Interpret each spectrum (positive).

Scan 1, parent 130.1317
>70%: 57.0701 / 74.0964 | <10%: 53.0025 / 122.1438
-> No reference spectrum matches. No formula scored well. The spectrum may be mixed. Retention 1.7 min. CE 57.

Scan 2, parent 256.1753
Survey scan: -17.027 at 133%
>70%: 89.0596 [C4H9O2+ (*CCOCCO)] / 239.1480 [C10H23O6+ (NH3 lost)] | 30-70%: 133.0864 [C6H13O3+ (*CCOCCOCCO)] | 10-30%: 104.9081 / 241.0467 / 244.1869
-> Likely pentaethylene glycol, OCCOCCOCCOCCOCCO (C10H22O6, [M+NH4]+). Class: Organooxygen compounds. Retention 1.7 min. CE 57.
Candidates for C10H22O6 [M+NH4]+, with the chance of each: pentaethylene glycol, OCCOCCOCCOCCOCCO 89%; not listed 11%

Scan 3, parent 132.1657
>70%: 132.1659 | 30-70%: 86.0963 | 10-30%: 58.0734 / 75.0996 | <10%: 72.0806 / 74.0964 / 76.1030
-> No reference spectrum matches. No formula scored well. The spectrum may be mixed. Retention 1.8 min. CE 57.

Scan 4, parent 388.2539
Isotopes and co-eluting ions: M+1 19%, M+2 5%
>70%: 89.0597 [C4H9O2+ (*CCOCCO)] / 371.2271 [C16H35O9+ (NH3 lost)] | 30-70%: 133.0861 [C6H13O3+ (*CCOCCOCCO)] / 177.1115 [C8H17O4+ (*CCOCCOCCOCCO)] | 10-30%: 83.9597 / 104.9075 / 113.1315 [C8H17+] / 130.9145 / 158.8402 / 205.9018 / 210.9571 / 234.0947 / 323.2827 / 325.0466
-> Likely Octaethylene glycol, OCCOCCOCCOCCOCCOCCOCCOCCO (C16H34O9, [M+NH4]+). Retention 1.9 min. CE 57.
Candidates for C16H34O9 [M+NH4]+, with the chance of each: Octaethylene glycol, OCCOCCOCCOCCOCCOCCOCCOCCO 77%; not listed 23%

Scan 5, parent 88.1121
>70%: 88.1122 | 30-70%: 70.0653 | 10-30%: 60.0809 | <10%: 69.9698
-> The ion is C5H14N+. May be an in-source fragment. The spectrum may be mixed. Retention 1.9 min. CE 57.

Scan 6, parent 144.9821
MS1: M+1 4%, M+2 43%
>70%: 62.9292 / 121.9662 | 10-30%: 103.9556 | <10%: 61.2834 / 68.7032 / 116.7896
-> Likely inorganic or metal-containing ion. Retention 1.9 min. CE 57.

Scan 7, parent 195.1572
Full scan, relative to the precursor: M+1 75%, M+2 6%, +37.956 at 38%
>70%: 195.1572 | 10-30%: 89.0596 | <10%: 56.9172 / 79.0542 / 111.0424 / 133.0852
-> The ion is C12H20NO+. What was isolated is the M+1 isotope of that ion. Retention 2.0 min. CE 57.

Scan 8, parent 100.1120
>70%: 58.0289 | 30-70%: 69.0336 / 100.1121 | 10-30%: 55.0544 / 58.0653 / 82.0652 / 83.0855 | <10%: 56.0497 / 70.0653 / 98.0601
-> Likely formula C6H13N ([M+H]+, ion C6H14N+). The spectrum may be mixed. Retention 2.2 min. CE 57.

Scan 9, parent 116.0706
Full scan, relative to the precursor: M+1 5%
>70%: 70.0652 [C4H8N+ (CH2O2 lost)] / 116.0707 [C5H10NO2+ precursor] | 30-70%: 74.0965 | 10-30%: 60.0444 [C2H6NO+ (C3H4O lost)] / 72.0443 [C3H6NO+ (C2H4O lost)] | <10%: 88.0756 [C4H10NO+ (CO lost)] / 91.0825
-> [M+H]+ of C5H9NO2; probably Proline, O=C(O)C1CCCN1 or a near isomer. Class: Carboxylic acids and derivatives. Retention 2.2 min. CE 57.
Candidates for C5H9NO2 [M+H]+, with the chance of each: Proline, O=C(O)C1CCCN1 19%; 2-(prop-1-enylamino)acetic acid, CC=CNCC(=O)O 3%; not listed 78%

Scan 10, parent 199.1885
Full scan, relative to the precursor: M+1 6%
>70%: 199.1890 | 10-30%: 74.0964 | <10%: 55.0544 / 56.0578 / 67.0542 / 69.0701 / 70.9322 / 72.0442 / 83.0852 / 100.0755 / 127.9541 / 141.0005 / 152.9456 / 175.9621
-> [M+H]+ of C12H23NO; best candidate, uncertain: Azacyclotridecan-2-one, O=C1CCCCCCCCCCCN1. What was isolated is the M+1 isotope of that ion. Retention 2.2 min. CE 57.

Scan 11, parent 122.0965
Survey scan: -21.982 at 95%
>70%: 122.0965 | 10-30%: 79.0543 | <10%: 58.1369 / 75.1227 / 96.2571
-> The ion is C8H12N+. This scan alone may not settle the call. Retention 2.3 min. CE 57.

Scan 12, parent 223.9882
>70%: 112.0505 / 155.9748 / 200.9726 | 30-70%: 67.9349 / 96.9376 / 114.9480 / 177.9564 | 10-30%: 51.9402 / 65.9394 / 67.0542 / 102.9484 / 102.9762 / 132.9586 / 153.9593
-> Likely inorganic or metal-containing ion. Retention 2.3 min. CE 57.

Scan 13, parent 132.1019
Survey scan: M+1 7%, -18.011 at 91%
>70%: 86.0964 [C5H12N+ (CH2O2 lost)] | 10-30%: 72.0806 [C4H10N+ (C2H4O2 lost)] / 73.2468 | <10%: 119.2148
-> Tentatively Leucine, CC(C)CC(N)C(=O)O or a related isomer (C6H13NO2, [M+H]+). Class: Carboxylic acids and derivatives. Retention 2.3 min. CE 57.
Candidates for C6H13NO2 [M+H]+, with the chance of each: Leucine, CC(C)CC(N)C(=O)O 27%; Isoleucine, CCC(C)C(N)C(=O)O 9%; not listed 64%

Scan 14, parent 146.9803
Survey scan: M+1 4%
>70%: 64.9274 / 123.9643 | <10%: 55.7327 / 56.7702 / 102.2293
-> Likely inorganic or metal-containing ion. Retention 2.3 min. CE 57.

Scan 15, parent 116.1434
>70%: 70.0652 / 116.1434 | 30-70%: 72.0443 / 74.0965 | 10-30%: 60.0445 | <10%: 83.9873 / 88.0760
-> Likely formula C7H17N ([M+H]+, ion C7H18N+). The spectrum may be mixed. Retention 2.3 min. CE 57.

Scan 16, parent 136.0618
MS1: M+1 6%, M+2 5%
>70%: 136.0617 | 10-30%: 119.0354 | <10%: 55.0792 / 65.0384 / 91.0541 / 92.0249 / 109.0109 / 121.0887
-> The ion is C5H6N5+. Retention 2.3 min. CE 57.

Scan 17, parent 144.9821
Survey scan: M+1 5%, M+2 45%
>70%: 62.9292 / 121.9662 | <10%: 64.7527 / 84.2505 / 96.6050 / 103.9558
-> Likely inorganic or metal-containing ion. Retention 2.4 min. CE 57.

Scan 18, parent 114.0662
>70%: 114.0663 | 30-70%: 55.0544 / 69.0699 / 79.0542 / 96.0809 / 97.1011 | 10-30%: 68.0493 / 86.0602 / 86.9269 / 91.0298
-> Best ion formula, uncertain: C4H8N3O+. The spectrum may be mixed. Retention 2.5 min. CE 57.

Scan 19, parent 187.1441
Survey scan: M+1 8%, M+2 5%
>70%: 58.0653 [C3H8N+] / 187.1439 [C9H19N2O2+ precursor] | 10-30%: 88.0214 | <10%: 55.0543 / 81.0697 [C6H9+] / 112.0686 / 118.9664 / 123.1168 / 131.8500 / 141.1509
-> [M+H]+ of C9H18N2O2; best candidate, uncertain: 2,2,6,6-tetramethyl-4-nitropiperidine, CC1(C)CC([N+](=O)[O-])CC(C)(C)N1. Retention 2.6 min. CE 57.
Candidates for C9H18N2O2 [M+H]+, with the chance of each: 2,2,6,6-tetramethyl-4-nitropiperidine, CC1(C)CC([N+](=O)[O-])CC(C)(C)N1 59%; not listed 41%

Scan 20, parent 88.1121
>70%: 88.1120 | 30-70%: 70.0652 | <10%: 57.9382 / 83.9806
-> The ion is C5H14N+. The spectrum may be mixed. Retention 2.6 min. CE 57.

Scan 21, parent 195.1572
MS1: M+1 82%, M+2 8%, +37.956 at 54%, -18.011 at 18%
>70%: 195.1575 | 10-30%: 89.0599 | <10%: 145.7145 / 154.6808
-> The ion is C12H20NO+. What was isolated is the M+1 isotope of that ion. Retention 2.7 min. CE 57.

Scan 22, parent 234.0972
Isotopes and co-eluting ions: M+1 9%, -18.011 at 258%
>70%: 73.0284 [C3H5O2+] | 30-70%: 188.0914 [C8H14NO4+ (CH2O2 lost)] / 234.0972 [C9H16NO6+ precursor] | <10%: 76.6429 / 105.7336 / 145.3624
-> Likely formula C9H15NO6 ([M+H]+, ion C9H16NO6+). Class: Carboxylic acids and derivatives. Retention 2.7 min. CE 57.
Candidates for C9H15NO6 [M+H]+, with the chance of each: 2-[bis(2-formyloxyethyl)amino]ethyl formate, O=COCCN(CCOC=O)CCOC=O 7%; 3-[bis(2-carboxyethyl)amino]propanoic acid, O=C(O)CCN(CCC(=O)O)CCC(=O)O 3%; not listed 90%

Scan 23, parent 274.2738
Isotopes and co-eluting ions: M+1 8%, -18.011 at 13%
>70%: 274.2739 [C16H36NO2+ precursor] | 10-30%: 88.0757 [C4H10NO+] / 106.0864 [C4H12NO2+] | <10%: 57.0701 [C4H9+] / 61.0398 / 66.9962 / 70.0652 [C4H8N+] / 115.0998 / 139.1714 / 171.8757
-> The ion is C16H36NO2+. Retention 2.8 min. CE 57.
Candidates, with the chance of each: Palmitic acid, CCCCCCCCCCCCCCCC(=O)O as [M+NH4]+ 30%; Lauryldiethanolamine, CCCCCCCCCCCCN(CCO)CCO as [M+H]+ 20%; not listed 50%

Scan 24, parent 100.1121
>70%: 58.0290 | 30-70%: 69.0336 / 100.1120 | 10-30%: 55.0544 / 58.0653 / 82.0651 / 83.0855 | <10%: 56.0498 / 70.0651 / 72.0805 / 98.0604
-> Likely formula C6H13N ([M+H]+, ion C6H14N+). The spectrum may be mixed. Retention 3.0 min. CE 57.

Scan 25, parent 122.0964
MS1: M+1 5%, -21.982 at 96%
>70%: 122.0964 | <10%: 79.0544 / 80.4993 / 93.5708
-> The ion is C8H12N+. This scan alone may not settle the call. Retention 3.0 min. CE 57.

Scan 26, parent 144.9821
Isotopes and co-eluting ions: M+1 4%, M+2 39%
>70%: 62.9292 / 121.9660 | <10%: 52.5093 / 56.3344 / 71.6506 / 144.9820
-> Likely inorganic or metal-containing ion. Retention 3.1 min. CE 57.

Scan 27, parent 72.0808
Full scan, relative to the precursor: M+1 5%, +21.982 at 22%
>70%: 72.0809 [C4H10N+ precursor] | 30-70%: 55.0546 [C4H7+ (NH3 lost)] | 10-30%: 57.0575 | <10%: 61.8057
-> The ion is C4H10N+. Retention 3.1 min. CE 57.

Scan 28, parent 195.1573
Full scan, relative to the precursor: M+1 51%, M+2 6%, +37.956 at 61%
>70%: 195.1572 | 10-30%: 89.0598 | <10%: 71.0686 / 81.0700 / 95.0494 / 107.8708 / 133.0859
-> The ion is C12H20NO+. What was isolated is the M+1 isotope of that ion. Retention 3.1 min. CE 57.

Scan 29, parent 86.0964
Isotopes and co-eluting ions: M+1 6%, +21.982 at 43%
>70%: 86.0964 [C5H12N+ precursor] | <10%: 61.5591 / 69.0701 [C5H9+ (NH3 lost)]
-> The ion is C5H12N+. This scan alone may not settle the call. Retention 3.2 min. CE 57.

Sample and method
Mass spectrometer: Thermo Q Exactive HF hybrid Orbitrap
Study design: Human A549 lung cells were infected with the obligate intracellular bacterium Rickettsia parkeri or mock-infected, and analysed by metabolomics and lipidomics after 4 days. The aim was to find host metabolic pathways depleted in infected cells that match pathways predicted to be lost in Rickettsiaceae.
Run type: blank
Project: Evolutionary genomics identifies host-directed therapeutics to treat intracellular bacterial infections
